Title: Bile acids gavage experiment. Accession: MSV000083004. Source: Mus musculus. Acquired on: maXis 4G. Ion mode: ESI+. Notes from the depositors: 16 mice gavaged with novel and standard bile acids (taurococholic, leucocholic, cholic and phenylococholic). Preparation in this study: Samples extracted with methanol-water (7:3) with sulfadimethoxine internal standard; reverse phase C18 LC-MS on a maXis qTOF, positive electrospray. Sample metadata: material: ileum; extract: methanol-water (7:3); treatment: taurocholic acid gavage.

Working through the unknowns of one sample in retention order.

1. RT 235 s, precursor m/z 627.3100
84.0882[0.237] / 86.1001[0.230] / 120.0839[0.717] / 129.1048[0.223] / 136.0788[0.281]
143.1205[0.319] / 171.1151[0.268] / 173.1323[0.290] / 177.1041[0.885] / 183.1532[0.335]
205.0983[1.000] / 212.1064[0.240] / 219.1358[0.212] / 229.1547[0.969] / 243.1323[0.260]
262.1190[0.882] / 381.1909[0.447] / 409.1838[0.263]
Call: Assigned ions: 409.1838 C17H25N6O6+, 381.1909 C20H29O7+, 262.1190 C13H16N3O3+, 229.1547 C11H21N2O3+, 205.0983 C11H13N2O2+, 173.1323 C13H17+. Tentative composition C31H43N6O8+.
Possible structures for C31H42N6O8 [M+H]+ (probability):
- CC(C)CC(NC(=O)C(Cc1ccccc1)NC(=O)CNC(=O)CNC(=O)C(Cc1ccc(O)cc1)NC(=O)C(C)N)C(=O)O (0.15)
- CCC(C)C(N)C(=O)NCC(=O)NC(Cc1ccccc1)C(=O)NCC(=O)NC(CO)C(=O)NC(Cc1ccccc1)C(=O)O (0.13)
- CC(C)CC(NC(=O)C(Cc1ccccc1)NC(=O)CNC(=O)CNC(=O)C(N)Cc1ccc(O)cc1)C(=O)NC(C)C(=O)O (0.08)
- CC(C)CC(NC(=O)C(Cc1ccccc1)NC(=O)CNC(=O)C(CCC(N)=O)NC(=O)C(N)Cc1ccc(O)cc1)C(=O)O (0.04)
- CC(C)CC(NC(=O)C(Cc1ccccc1)NC(=O)C(N)CCC(=O)O)C(=O)NC(Cc1ccc(O)cc1)C(=O)NCC(N)=O (0.04)
- not listed (0.56)

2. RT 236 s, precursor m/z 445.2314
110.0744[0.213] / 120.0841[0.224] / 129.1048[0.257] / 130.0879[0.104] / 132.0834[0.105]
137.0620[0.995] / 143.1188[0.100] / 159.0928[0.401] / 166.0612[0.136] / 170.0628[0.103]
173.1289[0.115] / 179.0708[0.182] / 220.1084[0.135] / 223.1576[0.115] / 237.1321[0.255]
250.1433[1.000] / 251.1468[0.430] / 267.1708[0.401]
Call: Peaks explained: 267.1708 C14H23N2O3+, 250.1433 C14H20NO3+, 179.0708 C10H11O3+, 159.0928 C10H11N2+. Tentatively JBIR-94, COc1cc(CCC(=O)NCCCCNC(=O)CCc2ccc(O)c(OC)c2)ccc1O (C24H32N2O6, [M+H]+).

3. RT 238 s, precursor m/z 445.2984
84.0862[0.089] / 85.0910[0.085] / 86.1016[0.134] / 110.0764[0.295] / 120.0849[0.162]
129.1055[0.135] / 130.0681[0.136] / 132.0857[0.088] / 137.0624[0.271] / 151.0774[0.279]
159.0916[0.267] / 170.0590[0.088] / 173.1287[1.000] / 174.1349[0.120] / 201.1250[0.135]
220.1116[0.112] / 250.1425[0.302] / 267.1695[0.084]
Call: Ion C21H41N4O6+, likely [M+H]+ of C21H40N4O6; structure open. A better scan would help confirm this.

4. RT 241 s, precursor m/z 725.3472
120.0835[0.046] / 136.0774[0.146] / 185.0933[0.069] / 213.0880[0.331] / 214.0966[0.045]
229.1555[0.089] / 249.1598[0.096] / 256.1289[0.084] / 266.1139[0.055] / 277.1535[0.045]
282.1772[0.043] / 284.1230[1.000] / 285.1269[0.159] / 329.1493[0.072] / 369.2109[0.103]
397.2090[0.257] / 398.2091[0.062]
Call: Fragment formulas: 249.1598 C14H21N2O2+, 229.1555 C11H21N2O3+. Tentative composition C36H49N6O10+.

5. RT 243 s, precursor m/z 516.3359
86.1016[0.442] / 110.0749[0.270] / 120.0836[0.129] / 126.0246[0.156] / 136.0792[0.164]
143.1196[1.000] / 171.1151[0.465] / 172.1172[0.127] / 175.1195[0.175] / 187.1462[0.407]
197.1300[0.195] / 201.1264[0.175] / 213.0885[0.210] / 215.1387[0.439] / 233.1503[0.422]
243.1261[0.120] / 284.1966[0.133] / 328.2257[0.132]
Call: Tentative composition C24H46N5O7+. A better scan would help confirm this. Some main peaks are unassigned, so the spectrum may be mixed.

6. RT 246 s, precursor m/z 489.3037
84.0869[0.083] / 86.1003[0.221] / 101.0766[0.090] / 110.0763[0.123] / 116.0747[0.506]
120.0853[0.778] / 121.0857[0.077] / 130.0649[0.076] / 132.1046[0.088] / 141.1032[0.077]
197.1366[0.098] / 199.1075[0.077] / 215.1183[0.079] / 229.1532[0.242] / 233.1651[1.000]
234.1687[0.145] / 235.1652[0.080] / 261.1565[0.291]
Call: Ion C26H41N4O5+, likely [M+H]+ of C26H40N4O5; structure open.

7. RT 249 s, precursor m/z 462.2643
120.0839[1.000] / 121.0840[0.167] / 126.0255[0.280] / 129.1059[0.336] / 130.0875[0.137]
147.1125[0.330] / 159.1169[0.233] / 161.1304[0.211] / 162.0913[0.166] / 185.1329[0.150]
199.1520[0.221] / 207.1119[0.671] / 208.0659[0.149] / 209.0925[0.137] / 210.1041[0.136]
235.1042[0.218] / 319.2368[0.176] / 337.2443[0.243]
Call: Tentative composition C26H40NO4S+. Possibly formed in the source. Some main peaks are unassigned, so the spectrum may be mixed.

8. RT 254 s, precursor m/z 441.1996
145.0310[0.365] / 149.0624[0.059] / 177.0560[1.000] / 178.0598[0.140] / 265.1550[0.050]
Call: Composition C24H29N2O6+; not identified further. A better scan would help confirm this.

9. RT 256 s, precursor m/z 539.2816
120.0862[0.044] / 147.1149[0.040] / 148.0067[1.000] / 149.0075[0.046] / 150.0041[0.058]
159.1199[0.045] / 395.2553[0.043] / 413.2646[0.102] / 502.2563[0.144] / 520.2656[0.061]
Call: Tentative composition C26H45NNaO7S+. The selected precursor is its M+1 isotope peak.

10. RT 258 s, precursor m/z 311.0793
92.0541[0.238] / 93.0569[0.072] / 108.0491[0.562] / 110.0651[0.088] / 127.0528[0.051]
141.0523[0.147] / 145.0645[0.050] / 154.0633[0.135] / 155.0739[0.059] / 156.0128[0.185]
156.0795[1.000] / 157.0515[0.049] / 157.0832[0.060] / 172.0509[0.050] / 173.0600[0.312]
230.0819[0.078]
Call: Composition C12H15N4O4S+; not identified further. A better scan would help confirm this.

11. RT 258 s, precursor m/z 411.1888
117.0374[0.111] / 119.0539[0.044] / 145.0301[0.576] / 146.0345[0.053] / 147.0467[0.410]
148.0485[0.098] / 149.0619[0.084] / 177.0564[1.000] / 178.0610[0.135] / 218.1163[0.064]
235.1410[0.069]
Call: Composition C23H27N2O5+; not identified further. A better scan would help confirm this.

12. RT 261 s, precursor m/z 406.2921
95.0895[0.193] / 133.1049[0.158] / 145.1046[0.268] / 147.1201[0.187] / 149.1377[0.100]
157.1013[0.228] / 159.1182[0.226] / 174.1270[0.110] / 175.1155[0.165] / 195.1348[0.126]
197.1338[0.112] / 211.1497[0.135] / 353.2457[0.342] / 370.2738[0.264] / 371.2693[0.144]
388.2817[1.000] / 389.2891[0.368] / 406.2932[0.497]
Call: Losses from the precursor: 2 H2O to 370.2738. Composition C24H40NO4+; not identified further. A better scan would help confirm this.

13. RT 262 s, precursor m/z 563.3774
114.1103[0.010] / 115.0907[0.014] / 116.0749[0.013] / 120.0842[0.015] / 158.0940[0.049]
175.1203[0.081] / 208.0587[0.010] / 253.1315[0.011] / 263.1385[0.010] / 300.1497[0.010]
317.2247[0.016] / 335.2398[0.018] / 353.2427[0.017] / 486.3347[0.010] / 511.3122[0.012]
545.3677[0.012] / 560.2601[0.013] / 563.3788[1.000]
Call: Ion C30H51N4O6+, likely [M+H]+ of C30H50N4O6; structure open. Class: Steroids and steroid derivatives.
Possible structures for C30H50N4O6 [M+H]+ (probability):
- CC(CCC(=O)NC(CCCNC(=N)N)C(=O)O)C1CCC2C3C(O)CC4CC(=O)CCC4(C)C3CC(O)C12C (in silico) (0.12)
- not listed (0.88)

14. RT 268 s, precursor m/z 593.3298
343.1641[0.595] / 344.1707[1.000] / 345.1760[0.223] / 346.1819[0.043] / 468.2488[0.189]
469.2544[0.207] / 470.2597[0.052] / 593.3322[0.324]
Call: Ion C33H45N4O6+, likely [M+H]+ of C33H44N4O6; structure open. Class: Tetrapyrroles and derivatives.
Possible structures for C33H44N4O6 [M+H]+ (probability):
- CCC1=C(C)C(Cc2[nH]c(C=C3N=C(CC4NC(=O)C(C)C4CC)C(C)=C3CCC(=O)O)c(CCC(=O)O)c2C)NC1=O (in silico) (0.16)
- not listed (0.84)

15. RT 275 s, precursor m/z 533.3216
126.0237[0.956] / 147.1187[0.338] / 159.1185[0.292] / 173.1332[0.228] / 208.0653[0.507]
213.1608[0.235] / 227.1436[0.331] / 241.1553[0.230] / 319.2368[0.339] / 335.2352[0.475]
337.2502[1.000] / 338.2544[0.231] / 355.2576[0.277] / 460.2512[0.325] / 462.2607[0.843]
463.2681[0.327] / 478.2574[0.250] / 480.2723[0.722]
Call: Fragment formulas: 337.2502 C19H33N2O3+, 227.1436 C16H19O+, 213.1608 C11H21N2O2+. [M+NH4]+ of C26H45NO7S; a weak lead is Taurocholic acid, CC(CCC(=O)NCCS(=O)(=O)O)C1CCC2C3C(O)CC4CC(O)CCC4(C)C3CC(O)C12C or something close to it.

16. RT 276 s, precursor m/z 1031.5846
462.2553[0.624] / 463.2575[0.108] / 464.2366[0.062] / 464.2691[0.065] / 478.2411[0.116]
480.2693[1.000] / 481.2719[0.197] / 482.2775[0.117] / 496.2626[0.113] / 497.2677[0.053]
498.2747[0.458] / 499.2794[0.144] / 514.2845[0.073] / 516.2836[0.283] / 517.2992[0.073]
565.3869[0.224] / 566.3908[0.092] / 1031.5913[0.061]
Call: Tentative composition C52H91N2O14S2+. A better scan would help confirm this.

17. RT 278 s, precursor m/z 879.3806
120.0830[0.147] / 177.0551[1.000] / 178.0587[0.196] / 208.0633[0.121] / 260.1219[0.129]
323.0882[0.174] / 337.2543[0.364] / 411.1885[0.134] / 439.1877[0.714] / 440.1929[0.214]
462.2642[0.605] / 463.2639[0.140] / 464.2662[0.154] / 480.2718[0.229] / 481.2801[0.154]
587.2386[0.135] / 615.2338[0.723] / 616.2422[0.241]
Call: Tentative composition C48H55N4O12+. A better scan would help confirm this.

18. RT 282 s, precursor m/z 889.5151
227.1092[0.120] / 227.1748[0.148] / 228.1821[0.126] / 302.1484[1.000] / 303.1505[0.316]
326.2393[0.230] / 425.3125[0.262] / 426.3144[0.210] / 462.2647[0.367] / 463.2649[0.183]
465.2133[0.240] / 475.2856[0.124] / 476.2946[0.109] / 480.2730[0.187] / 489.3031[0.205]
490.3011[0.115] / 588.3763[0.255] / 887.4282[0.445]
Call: [M+H]+ of C47H68N8O9; a weak lead is CC(C)CC(N)C(=O)NC(CC(C)C)C(=O)NC(C(=O)NC(C(=O)NC(Cc1ccc(O)cc1)C(=O)N1CCCC1C(=O)NC(Cc1c[nH]c2ccccc12)C(=O)O)C(C)C)C(C)C or something close to it. Class: Polypeptides. A better scan would help confirm this.
Possible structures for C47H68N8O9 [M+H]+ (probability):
- CC(C)CC(N)C(=O)NC(CC(C)C)C(=O)NC(C(=O)NC(C(=O)NC(Cc1ccc(O)cc1)C(=O)N1CCCC1C(=O)NC(Cc1c[nH]c2ccccc12)C(=O)O)C(C)C)C(C)C (0.61)
- not listed (0.39)

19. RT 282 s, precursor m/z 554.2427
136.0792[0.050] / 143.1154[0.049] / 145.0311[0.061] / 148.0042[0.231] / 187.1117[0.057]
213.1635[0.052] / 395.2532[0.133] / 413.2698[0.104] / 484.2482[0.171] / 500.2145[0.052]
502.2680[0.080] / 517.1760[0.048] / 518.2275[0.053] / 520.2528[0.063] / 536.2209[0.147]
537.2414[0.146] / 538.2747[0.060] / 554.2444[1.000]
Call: Losses from the precursor: 3 H2O to 500.2145.

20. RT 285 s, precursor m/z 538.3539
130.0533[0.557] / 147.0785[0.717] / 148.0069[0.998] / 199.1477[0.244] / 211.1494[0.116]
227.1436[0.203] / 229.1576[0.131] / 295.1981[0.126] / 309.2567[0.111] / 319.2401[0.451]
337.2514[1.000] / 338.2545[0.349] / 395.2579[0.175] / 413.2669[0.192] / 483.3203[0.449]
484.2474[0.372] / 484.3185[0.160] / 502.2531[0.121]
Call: Not annotated.

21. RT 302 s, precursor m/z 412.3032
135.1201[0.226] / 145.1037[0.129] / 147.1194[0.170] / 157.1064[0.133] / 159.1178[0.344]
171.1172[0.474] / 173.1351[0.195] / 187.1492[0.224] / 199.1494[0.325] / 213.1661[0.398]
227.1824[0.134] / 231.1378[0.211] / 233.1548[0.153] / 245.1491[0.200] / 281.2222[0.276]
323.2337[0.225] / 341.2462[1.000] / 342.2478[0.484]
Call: Assigned ions: 199.1494 C15H19+, 187.1492 C14H19+, 171.1172 C13H15+, 159.1178 C12H15+. Tentative composition C23H42NO5+. Some main peaks are unassigned, so the spectrum may be mixed.

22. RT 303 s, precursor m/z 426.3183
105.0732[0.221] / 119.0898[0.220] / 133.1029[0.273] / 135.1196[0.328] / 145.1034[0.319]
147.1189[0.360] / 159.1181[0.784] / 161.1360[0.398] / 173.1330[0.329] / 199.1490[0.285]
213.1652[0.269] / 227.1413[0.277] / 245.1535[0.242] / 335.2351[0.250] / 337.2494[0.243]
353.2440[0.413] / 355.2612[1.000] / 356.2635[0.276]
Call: Composition C24H44NO5+; not identified further. A better scan would help confirm this. Some main peaks are unassigned, so the spectrum may be mixed.

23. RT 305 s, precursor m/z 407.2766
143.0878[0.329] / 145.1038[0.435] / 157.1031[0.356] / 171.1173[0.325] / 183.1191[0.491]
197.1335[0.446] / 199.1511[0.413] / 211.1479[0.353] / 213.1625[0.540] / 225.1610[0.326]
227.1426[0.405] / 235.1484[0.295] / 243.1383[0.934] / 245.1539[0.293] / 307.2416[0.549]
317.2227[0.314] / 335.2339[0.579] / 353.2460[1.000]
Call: Composition C24H39O5+; not identified further. A better scan would help confirm this. Some main peaks are unassigned, so the spectrum may be mixed.

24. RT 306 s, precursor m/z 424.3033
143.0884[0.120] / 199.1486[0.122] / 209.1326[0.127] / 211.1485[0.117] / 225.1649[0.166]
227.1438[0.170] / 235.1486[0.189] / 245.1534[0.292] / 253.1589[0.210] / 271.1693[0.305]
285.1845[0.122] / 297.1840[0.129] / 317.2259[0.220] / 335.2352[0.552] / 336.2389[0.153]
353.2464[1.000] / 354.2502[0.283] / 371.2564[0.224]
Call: Assigned ions: 227.1438 C16H19O+, 225.1649 C17H21+, 211.1485 C16H19+, 209.1326 C16H17+, 199.1486 C15H19+. Composition C24H42NO5+; not identified further.

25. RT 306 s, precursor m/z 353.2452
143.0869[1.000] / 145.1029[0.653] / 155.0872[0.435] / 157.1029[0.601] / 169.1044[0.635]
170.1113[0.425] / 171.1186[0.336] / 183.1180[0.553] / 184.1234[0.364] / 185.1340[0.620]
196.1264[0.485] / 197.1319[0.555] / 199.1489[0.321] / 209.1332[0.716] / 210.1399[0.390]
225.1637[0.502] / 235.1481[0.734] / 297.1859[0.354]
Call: Losses from the precursor: C4H8 to 297.1859. Composition C24H33O2+; not identified further. A better scan would help confirm this.
